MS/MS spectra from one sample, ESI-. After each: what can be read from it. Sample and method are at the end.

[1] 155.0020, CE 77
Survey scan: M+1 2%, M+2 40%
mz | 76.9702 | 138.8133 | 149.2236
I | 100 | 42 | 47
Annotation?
Ion formula probably C3H7O5S-. This scan alone may not settle the call. Eluted at 951 s.
Annotated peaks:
  76.9702 CHO2S- (C2H6O3 lost)

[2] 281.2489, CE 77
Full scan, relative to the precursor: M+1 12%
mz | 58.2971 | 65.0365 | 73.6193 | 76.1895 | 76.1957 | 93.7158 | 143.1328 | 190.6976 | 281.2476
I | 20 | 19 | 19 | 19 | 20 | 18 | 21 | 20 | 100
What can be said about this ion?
The ion is C18H33O2-. This scan alone may not settle the call. Some main peaks are unassigned, so the spectrum may be mixed. Eluted at 948 s.

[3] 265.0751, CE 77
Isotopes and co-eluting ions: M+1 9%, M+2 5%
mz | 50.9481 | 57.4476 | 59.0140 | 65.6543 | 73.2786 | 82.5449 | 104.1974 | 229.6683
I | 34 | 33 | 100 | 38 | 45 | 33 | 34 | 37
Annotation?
The ion is C10H17O6S-. This scan alone may not settle the call. Some main peaks are unassigned, so the spectrum may be mixed. Eluted at 949 s.

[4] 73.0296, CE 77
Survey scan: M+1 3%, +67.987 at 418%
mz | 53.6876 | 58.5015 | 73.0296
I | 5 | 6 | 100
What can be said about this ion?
The ion is C3H5O2-. This scan alone may not settle the call. Eluted at 946 s.

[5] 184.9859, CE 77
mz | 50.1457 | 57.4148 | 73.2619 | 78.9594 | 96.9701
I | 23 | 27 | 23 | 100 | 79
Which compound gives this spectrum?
Tentatively 3-phosphoglyceric acid, O=C(O)C(O)COP(=O)(O)O (C3H7O7P, [M-H]-). Eluted at 950 s.
Structure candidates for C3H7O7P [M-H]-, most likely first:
  0.59 3-phosphoglyceric acid, O=C(O)C(O)COP(=O)(O)O
  0.22 2-phosphoglyceric acid, O=C(O)C(CO)OP(=O)(O)O
  0.03 phosphono 2,3-dihydroxypropanoate, O=C(OP(=O)(O)O)C(O)CO
  0.16 something else
Annotated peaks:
  96.9701 H2O4P- (C3H4O3 lost)
  78.9594 O3P-

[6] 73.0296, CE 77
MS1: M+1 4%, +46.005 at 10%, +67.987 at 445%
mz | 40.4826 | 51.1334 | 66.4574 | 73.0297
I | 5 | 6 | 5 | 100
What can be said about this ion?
The ion is C3H5O2-. This scan alone may not settle the call. Eluted at 950 s.

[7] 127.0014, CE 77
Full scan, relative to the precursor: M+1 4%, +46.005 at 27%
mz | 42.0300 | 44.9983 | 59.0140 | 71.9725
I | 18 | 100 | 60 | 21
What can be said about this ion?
Probably not a sample metabolite as such: salt cluster ion, C3H4O4Na-. Eluted at 947 s.

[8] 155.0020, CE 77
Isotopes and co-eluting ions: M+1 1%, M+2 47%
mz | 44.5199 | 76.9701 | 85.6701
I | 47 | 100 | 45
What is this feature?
Ion formula probably C3H7O5S-. This scan alone may not settle the call. Eluted at 948 s.
Annotated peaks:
  76.9701 CHO2S- (C2H6O3 lost)

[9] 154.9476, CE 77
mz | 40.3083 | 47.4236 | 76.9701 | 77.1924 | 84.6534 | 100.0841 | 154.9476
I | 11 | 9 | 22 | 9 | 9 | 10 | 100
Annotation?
Ion formula probably C2H3O4S2-. This scan alone may not settle the call. The spectrum may be mixed. Eluted at 950 s.

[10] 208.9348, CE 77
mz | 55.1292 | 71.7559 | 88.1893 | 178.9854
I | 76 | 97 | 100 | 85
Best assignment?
Ion formula probably C5H3Cl2N2OS-. This scan alone may not settle the call. Some main peaks are unassigned, so the spectrum may be mixed. Eluted at 949 s.

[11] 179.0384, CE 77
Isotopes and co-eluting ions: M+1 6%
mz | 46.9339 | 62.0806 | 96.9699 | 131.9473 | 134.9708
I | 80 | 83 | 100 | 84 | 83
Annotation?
Reads as inorganic or metal-containing ion. Eluted at 950 s.

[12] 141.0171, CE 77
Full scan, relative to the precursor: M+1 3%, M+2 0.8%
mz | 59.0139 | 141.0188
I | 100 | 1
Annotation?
Ion formula probably C4H6NaO4-. Another ion of the same compound would help confirm this. Eluted at 946 s.
Annotated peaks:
  59.0139 C2H3O2- (C2H3NaO2 lost)

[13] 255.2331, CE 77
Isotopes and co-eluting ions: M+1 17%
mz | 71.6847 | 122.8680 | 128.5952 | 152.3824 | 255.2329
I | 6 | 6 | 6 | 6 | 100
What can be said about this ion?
The ion is C16H31O2-. This scan alone may not settle the call. Eluted at 948 s.

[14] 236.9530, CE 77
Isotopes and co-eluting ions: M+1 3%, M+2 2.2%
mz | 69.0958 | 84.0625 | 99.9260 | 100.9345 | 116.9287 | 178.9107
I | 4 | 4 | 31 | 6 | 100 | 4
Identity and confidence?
Reads as inorganic or metal-containing ion. This scan alone may not settle the call. Eluted at 946 s.

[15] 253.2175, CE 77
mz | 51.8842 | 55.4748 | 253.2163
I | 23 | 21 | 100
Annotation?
The ion is C16H29O2-. This scan alone may not settle the call. The spectrum may be mixed. Eluted at 950 s.

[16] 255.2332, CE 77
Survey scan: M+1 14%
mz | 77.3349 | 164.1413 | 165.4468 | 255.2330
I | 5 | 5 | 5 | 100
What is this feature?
The ion is C16H31O2-. This scan alone may not settle the call. Eluted at 951 s.

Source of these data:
Sample origin: Escherichia coli
MS platform: Thermo Orbitrap Exploris 240
Time: 4 h
Material: bacterial cell pellet
Strain: clinical isolate
Dose: 4x MIC
Project: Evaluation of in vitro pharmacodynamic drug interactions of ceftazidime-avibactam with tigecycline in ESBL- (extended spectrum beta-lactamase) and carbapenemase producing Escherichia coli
